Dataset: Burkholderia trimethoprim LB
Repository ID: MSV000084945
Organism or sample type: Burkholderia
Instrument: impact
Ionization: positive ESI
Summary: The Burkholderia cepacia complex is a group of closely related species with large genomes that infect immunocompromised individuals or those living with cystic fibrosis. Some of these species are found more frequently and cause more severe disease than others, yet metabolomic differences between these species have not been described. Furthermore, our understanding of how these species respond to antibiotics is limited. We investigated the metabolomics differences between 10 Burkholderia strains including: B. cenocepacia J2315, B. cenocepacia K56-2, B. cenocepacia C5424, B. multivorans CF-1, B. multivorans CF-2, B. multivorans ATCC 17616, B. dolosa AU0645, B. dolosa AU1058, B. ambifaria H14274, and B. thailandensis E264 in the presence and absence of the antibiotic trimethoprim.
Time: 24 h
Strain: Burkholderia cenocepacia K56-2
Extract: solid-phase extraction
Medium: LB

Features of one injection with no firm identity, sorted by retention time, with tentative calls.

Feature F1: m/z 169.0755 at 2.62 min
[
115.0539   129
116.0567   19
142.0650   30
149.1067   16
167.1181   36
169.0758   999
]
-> [M+H]+ of C11H8N2; best candidate, uncertain: Norharman, c1ccc2c(c1)[nH]c1cnccc12. Class: Indoles and derivatives.
Chance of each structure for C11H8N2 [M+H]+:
- Norharman, c1ccc2c(c1)[nH]c1cnccc12, p=0.55
- 5-Carboline, c1ccc2c(c1)[nH]c1ccncc12, p=0.04
- none of these, p=0.41
Assigned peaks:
- 169.0758 C11H9N2+ (precursor)
- 142.0650 C10H8N+ (loss of HCN)
- 115.0539 C9H7+ (loss of C2H2N2)

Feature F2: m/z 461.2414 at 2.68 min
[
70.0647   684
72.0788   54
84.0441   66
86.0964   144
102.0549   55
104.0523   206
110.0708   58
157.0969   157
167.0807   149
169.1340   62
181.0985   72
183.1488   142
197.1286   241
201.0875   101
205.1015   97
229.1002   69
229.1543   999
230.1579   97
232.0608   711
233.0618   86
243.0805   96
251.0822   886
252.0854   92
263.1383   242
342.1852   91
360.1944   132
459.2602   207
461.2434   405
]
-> Likely formula C20H36N4O6S ([M+H]+, ion C20H37N4O6S+). Class: Carboxylic acids and derivatives. A better scan would help confirm this.
Chance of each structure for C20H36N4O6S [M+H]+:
- CCC(C)C(NC(=O)C1CCCN1C(=O)C(CCSC)NC(=O)C(N)C(C)O)C(=O)O (in silico), p=0.10
- CSCCC(NC(=O)C(N)C(C)O)C(=O)N1CCCC1C(=O)NC(CC(C)C)C(=O)O (in silico), p=0.05
- none of these, p=0.85
Assigned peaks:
- 461.2434 C20H37N4O6S+ (precursor)
- 360.1944 C16H30N3O4S+
- 263.1383 C14H19N2O3+
- 243.0805 C18H11O+
- 232.0608 C7H12N4O3S+•
- 229.1543 C11H21N2O3+
- 197.1286 C10H17N2O2+
- 167.0807 C8H11N2O2+
- 157.0969 C7H13N2O2+
- 110.0708 C5H8N3+
- 104.0523 C4H10NS+
- 102.0549 C4H8NO2+
- 86.0964 C5H12N+
- 84.0441 C4H6NO+
- 70.0647 C4H8N+

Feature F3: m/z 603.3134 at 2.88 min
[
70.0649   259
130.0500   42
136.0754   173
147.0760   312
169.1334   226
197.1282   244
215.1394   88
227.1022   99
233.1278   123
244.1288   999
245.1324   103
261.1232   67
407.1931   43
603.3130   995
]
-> Likely CC(C)C(N)C(=O)N1CCCC1C(=O)NC(Cc1ccc(O)cc1)C(=O)N1CCCC1C(=O)NC(CCC(N)=O)C(=O)O or a close isomer (C29H42N6O8, [M+H]+). Class: Polypeptides.
Chance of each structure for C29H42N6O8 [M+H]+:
- CC(C)C(N)C(=O)N1CCCC1C(=O)NC(Cc1ccc(O)cc1)C(=O)N1CCCC1C(=O)NC(CCC(N)=O)C(=O)O, p=0.79
- none of these, p=0.21
Assigned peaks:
- 603.3130 C29H43N6O8+ (precursor)
- 261.1232 C14H17N2O3+
- 244.1288 C10H18N3O4+
- 233.1278 C13H17N2O2+
- 197.1282 C10H17N2O2+
- 169.1334 C9H17N2O+
- 147.0760 C5H11N2O3+
- 136.0754 C8H10NO+
- 130.0500 C5H8NO3+
- 70.0649 C4H8N+
